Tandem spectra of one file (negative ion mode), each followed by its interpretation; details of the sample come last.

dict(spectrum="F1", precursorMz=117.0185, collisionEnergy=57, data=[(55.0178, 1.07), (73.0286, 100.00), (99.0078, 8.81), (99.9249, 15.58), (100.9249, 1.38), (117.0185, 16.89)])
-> [M-H]- of C4H6O4, probably Succinic acid, O=C(O)CCC(=O)O. (p = 0.75). Elutes at 0.9 min.
Peak formulas, by exact mass: 117.0185: precursor | 99.0078: C4H3O3- | 73.0286: C3H5O2-
Ranked candidates for C4H6O4 [M-H]-: Succinic acid, O=C(O)CCC(=O)O, p=0.75 | none of these, p=0.25

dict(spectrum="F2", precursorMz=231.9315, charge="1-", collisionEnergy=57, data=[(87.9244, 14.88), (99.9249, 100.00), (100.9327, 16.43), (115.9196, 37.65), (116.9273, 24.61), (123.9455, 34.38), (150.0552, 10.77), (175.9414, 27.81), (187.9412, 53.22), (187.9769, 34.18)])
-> Reads as inorganic or metal-containing ion. (p = 0.80). Elutes at 0.9 min.

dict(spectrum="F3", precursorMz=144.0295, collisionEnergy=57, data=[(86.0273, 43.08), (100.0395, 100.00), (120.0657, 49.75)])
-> Ion formula probably C5H6NO4-. (p = 0.89). Elutes at 1.0 min.
Peak formulas, by exact mass: 100.0395: C4H6NO2-

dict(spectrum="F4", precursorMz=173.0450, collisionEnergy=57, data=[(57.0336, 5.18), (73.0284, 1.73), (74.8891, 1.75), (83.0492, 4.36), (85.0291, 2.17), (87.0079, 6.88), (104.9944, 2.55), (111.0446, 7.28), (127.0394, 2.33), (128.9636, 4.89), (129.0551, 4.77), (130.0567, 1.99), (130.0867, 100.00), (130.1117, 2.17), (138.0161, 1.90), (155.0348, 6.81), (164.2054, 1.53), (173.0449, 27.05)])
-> Ion formula C7H9O5-; adduct and structure open. Much of the strong signal is not assigned to this ion. The spectrum may be mixed. Elutes at 1.0 min.

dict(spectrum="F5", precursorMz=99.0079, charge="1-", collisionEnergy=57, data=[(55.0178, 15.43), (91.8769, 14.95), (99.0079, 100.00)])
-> Likely formula C4H4O3 ([M-H]-, ion C4H3O3-). A better scan would help confirm this. (p = 0.79). Elutes at 1.0 min.
Peak formulas, by exact mass: 99.0079: precursor | 55.0178: C3H3O-
Ranked candidates for C4H4O3 [M-H]-: Succinic anhydride, O=C1CCC(=O)O1, p=0.19 | none of these, p=0.81

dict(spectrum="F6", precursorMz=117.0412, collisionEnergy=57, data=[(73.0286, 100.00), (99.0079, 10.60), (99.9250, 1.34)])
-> Ion formula probably C2H5N4O2-. A better scan would help confirm this. (p = 0.75) The spectrum may be mixed. Elutes at 0.9 min.
Ranked candidates for C2H6N4O2 [M-H]-: Biurea, NC(=O)NNC(N)=O, p=0.18 | none of these, p=0.82

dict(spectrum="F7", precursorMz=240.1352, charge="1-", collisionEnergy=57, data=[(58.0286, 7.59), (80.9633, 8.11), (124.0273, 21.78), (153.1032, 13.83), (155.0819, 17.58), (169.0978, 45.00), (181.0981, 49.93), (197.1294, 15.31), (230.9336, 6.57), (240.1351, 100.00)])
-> [M-H]- of C11H19N3O3; a weak lead is CC(C)CC1NC(=O)C(CCC(N)=O)NC1=O or something close to it. Class: Carboxylic acids and derivatives. (p = 0.53). Elutes at 1.0 min.
Peak formulas, by exact mass: 240.1351: precursor | 197.1294: C10H17N2O2- | 181.0981: C9H13N2O2- | 169.0978: C8H13N2O2- | 155.0819: C7H11N2O2- | 153.1032: C8H13N2O- | 58.0286: C2H4NO-
Ranked candidates for C11H19N3O3 [M-H]-: CC(C)CC1NC(=O)C(CCC(N)=O)NC1=O, p=0.53 | 3-(5-butan-2-yl-3,6-dioxopiperazin-2-yl)propanamide, CCC(C)C1NC(=O)C(CCC(N)=O)NC1=O (in silico), p=0.03 | none of these, p=0.44

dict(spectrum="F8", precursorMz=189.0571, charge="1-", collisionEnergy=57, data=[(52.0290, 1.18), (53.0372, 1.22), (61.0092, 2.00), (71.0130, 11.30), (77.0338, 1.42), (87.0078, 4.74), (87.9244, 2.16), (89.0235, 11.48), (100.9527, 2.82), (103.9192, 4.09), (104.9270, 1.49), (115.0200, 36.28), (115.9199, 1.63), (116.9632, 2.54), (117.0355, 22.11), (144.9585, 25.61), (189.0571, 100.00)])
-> Unassigned. Elutes at 0.9 min.

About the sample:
Mass spectrometer: Thermo Q Exactive HF hybrid Orbitrap
Run type: pooled QC
Run details: chromatography: HILIC; ACQUITY UPLC BEH Amide (150 x 2.1mm,1.7um); sample source: bacterial growth media; material: Media; factor: Pool
Data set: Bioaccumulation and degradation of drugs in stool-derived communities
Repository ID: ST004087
